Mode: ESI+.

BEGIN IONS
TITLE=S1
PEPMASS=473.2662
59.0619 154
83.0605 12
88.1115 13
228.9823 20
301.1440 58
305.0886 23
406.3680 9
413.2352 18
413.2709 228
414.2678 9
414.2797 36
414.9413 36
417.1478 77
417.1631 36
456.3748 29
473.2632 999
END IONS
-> Fragments with one fitting formula: 88.1115 C5H14N+, 83.0605 C4H7N2+. No formula scored well. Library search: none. Elutes at 5.0 min.

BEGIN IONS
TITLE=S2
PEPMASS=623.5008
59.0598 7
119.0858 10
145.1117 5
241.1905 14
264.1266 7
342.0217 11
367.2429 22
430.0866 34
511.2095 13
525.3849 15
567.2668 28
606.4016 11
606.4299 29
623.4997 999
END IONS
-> Fragments with one fitting formula: 119.0858 C9H11+, 59.0598 C2H7N2+. No formula scored well. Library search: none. Elutes at 5.2 min.

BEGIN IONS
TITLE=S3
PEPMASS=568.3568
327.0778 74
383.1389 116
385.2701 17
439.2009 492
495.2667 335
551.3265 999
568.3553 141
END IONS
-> Likely formula C34H47O4P ([M+NH4]+, ion C34H51NO4P+). Elutes at 5.6 min.
Annotated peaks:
- 568.3553 precursor
- 551.3265 C34H48O4P+ (NH3 lost)
- 495.2667 C30H40O4P+ (C4H11N lost)
- 439.2009 C26H32O4P+
- 383.1389 C22H24O4P+
- 327.0778 C18H16O4P+
Candidates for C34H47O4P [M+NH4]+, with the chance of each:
- 0.22 bis(2,4-ditert-butylphenyl) phenyl phosphate, CC(C)(C)c1ccc(OP(=O)(Oc2ccccc2)Oc2ccc(C(C)(C)C)cc2C(C)(C)C)c(C(C)(C)C)c1
- 0.12 CC(C)(C)c1ccc(OP(=O)(Oc2ccc(C(C)(C)C)cc2)Oc2ccc(C(C)(C)C)cc2C(C)(C)C)cc1 (in silico)
- 0.66 other

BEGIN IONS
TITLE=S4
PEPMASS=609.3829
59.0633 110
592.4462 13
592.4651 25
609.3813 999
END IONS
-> Ion formula probably C36H54N2O4P+. This ion alone may not settle the call. Elutes at 5.6 min.

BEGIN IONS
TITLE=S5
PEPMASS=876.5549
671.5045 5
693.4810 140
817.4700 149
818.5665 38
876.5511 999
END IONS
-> Ion formula C50H80NNaO8P+; adduct and structure open. Elutes at 5.7 min.

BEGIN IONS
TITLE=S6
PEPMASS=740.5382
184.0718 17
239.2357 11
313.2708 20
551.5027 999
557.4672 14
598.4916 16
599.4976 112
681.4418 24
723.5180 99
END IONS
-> Ion formula probably C38H79NO10P+. Elutes at 5.8 min.
Annotated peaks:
- 723.5180 C38H76O10P+ (NH3 lost)
- 551.5027 C35H67O4+

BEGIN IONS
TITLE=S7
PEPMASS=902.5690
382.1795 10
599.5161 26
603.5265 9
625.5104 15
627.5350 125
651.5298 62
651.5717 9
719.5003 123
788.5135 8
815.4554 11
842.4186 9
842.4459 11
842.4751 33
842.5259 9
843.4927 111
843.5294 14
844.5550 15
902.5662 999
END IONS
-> Ion formula probably C45H86NNaO13P+. This ion alone may not settle the call. Elutes at 5.9 min.
Annotated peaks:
- 902.5662 precursor
- 843.5294 C43H81NaO12P+ (C2H5NO lost)
- 843.4927 C42H77NaO13P+ (C3H9N lost)
- 651.5717 C44H75O3+
- 627.5350 C41H71O4+
- 382.1795 C26H24NO2+

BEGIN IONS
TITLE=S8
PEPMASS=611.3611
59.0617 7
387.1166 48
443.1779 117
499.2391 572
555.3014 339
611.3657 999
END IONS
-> Ion formula probably C40H52O3P+. Class: Benzene and substituted derivatives. Elutes at 6.0 min.
Annotated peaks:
- 611.3657 precursor
- 555.3014 C36H44O3P+ (C4H8 lost)
- 499.2391 C32H36O3P+
- 443.1779 C28H28O3P+
Candidates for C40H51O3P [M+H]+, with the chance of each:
- 0.10 CC(C)(C)c1ccc(OP(Oc2ccc(-c3ccccc3)cc2)Oc2ccc(C(C)(C)C)cc2C(C)(C)C)c(C(C)(C)C)c1 (in silico)
- 0.90 other

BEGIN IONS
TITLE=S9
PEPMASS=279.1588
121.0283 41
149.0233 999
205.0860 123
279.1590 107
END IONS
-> Likely formula C16H22O4 ([M+H]+, ion C16H23O4+). Class: Benzene and substituted derivatives. Elutes at 6.4 min.
Annotated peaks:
- 279.1590 precursor
- 205.0860 C12H13O3+ (C4H10O lost)
- 149.0233 C8H5O3+
- 121.0283 C7H5O2+
Candidates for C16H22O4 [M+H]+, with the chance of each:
- 0.38 Dibutyl phthalate, CCCCOC(=O)c1ccccc1C(=O)OCCCC
- 0.08 Diisobutyl phthalate, CC(C)COC(=O)c1ccccc1C(=O)OCC(C)C
- 0.06 Octyl hydrogen phthalate, CCCCCCCCOC(=O)c1ccccc1C(=O)O
- 0.04 Butyl isobutyl phthalate, CCCCOC(=O)c1ccccc1C(=O)OCC(C)C
- 0.44 other

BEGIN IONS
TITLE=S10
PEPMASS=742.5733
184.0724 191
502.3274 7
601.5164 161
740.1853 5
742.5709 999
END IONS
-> Likely formula C42H80NO7P ([M+H]+, ion C42H81NO7P+). Class: Glycerophospholipids. Elutes at 6.7 min.
Annotated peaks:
- 742.5709 precursor
- 601.5164 C39H69O4+
- 184.0724 C5H15NO4P+

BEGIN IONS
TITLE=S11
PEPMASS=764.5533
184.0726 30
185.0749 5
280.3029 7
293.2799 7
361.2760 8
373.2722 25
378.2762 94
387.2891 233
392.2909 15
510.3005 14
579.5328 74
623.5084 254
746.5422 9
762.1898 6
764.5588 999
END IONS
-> Ion formula C44H79NO7P+; adduct and structure open. Class: Glycerophospholipids. Elutes at 7.1 min.
Annotated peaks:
- 764.5588 precursor
- 579.5328 C37H71O4+
- 392.2909 C20H43NO4P+
- 387.2891 C25H39O3+
- 373.2722 C24H37O3+
- 184.0726 C5H15NO4P+

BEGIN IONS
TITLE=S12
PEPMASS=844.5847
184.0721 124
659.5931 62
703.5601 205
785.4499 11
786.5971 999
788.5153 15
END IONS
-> Ion formula probably C49H83NO8P+. Elutes at 7.1 min.

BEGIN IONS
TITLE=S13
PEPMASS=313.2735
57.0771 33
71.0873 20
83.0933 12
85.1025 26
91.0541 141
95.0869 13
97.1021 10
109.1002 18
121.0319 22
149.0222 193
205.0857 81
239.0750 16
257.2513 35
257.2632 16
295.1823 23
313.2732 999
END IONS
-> Fragments with one fitting formula: 109.1002 C8H13+, 91.0541 C7H7+. Often a marker: 91.0541 (benzyl or tropylium); isomers are possible. No formula scored well. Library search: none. Elutes at 7.5 min.

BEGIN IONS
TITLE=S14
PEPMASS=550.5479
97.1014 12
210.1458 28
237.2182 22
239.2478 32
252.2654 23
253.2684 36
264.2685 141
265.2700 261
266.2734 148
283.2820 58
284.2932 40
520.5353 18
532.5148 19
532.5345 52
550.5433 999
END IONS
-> Ion formula probably C36H70NO2+. The selected precursor is its M+2 isotope peak. Elutes at 7.5 min.

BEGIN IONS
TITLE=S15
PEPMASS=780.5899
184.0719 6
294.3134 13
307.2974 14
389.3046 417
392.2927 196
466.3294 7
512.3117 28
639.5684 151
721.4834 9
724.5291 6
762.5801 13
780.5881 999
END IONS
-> A weak lead: PE O-40:5, C45H82NO7P, [M+H]+. Elutes at 7.6 min.
Annotated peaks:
- 780.5881 precursor
- 639.5684 C43H75O3+
- 512.3117 C27H47NO6P+
- 389.3046 C25H41O3+

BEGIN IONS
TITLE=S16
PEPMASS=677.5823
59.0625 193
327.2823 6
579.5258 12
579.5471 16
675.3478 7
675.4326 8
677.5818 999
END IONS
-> Ion formula probably C41H77N2O5+. This ion alone may not settle the call. Elutes at 7.7 min.

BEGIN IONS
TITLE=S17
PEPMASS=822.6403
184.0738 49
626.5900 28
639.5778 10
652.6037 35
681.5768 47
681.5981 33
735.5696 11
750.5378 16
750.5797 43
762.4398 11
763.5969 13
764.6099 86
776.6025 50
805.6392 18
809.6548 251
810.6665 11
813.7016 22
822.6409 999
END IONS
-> Ion formula C46H89NNaO9+; adduct and structure open. Class: Fatty Acyls. This ion alone may not settle the call. Elutes at 7.8 min.
Annotated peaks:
- 822.6409 precursor
- 776.6025 C44H83NNaO8+ (C2H6O lost)
- 750.5797 C42H81NNaO8+ (C4H8O lost)
- 735.5696 C42H80NaO8+ (C4H9NO lost)
- 652.6037 C44H78NO2+

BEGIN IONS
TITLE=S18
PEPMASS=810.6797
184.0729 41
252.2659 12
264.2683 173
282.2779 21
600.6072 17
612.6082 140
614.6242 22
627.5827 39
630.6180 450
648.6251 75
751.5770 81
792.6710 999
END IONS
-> A weak lead: HexCer 42:2;O2, C48H91NO8, [M+H]+. Elutes at 7.9 min.
Annotated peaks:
- 792.6710 C48H90NO7+ (H2O lost)
- 648.6251 C42H82NO3+
- 630.6180 C42H80NO2+
- 612.6082 C42H78NO+
- 264.2683 C18H34N+

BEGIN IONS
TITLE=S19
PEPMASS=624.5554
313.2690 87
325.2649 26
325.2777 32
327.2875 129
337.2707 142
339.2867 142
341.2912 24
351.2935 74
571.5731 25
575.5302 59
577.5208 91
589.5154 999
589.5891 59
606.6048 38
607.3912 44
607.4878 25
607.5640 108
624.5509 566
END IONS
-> Likely formula C38H70O5 ([M+NH4]+, ion C38H74NO5+). Class: Glycerolipids. This scan alone may not settle the call. Elutes at 7.9 min.
Annotated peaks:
- 624.5509 precursor
- 589.5154 C38H69O4+ (H2O + NH3 lost)
- 577.5208 C37H69O4+ (CH5NO lost)
- 339.2867 C21H39O3+
- 327.2875 C20H39O3+

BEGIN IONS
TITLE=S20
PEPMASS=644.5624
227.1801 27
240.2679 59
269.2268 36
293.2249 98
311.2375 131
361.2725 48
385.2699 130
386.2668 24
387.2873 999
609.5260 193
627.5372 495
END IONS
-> Ion formula probably C41H74NO4+. Elutes at 7.9 min.
Annotated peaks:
- 609.5260 C41H69O3+ (H2O + NH3 lost)
- 387.2873 C25H39O3+
- 361.2725 C23H37O3+
- 311.2375 C22H31O+
- 293.2249 C22H29+
- 240.2679 C16H34N+

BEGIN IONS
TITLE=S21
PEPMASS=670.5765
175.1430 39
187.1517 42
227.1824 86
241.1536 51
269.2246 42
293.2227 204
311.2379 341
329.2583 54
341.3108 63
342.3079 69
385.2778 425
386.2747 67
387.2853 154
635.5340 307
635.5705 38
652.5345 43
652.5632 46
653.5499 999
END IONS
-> Ion formula probably C43H76NO4+. Elutes at 8.0 min.
Annotated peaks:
- 653.5499 C43H73O4+ (NH3 lost)
- 652.5632 C43H74NO3+ (H2O lost)
- 311.2379 C22H31O+
- 269.2246 C20H29+

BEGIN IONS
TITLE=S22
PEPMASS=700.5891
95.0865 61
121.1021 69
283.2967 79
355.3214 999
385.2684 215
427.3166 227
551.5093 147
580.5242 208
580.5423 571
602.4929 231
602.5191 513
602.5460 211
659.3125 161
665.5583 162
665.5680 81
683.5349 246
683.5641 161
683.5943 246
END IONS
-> Precursor loses NH3 to 683.5641. No formula scored well. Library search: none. Elutes at 8.2 min.

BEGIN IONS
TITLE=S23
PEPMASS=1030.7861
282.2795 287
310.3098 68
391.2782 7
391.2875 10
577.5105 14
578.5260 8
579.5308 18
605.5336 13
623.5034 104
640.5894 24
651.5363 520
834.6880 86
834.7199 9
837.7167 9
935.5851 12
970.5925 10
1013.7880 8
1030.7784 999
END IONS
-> Ion formula C61H109NO9P+; adduct and structure open. Class: Glycerophospholipids. Elutes at 8.3 min.
Annotated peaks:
- 1030.7784 precursor
- 310.3098 C20H40NO+
- 282.2795 C18H36NO+

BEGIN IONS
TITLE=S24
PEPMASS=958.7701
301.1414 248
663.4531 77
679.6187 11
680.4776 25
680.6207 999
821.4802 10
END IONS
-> Ion formula probably C56H105NNaO9+. This ion alone may not settle the call. Elutes at 9.3 min.
Annotated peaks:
- 680.6207 C42H82NO5+

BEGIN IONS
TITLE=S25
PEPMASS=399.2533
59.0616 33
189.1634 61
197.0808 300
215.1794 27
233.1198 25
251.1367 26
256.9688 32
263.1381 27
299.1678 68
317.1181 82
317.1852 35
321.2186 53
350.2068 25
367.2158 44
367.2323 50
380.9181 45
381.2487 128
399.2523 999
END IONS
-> Ion formula C25H35O4+; adduct and structure open. This scan alone may not settle the call. Elutes at 9.4 min.

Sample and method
Run type: pooled QC
Method: positive mode
Dataset: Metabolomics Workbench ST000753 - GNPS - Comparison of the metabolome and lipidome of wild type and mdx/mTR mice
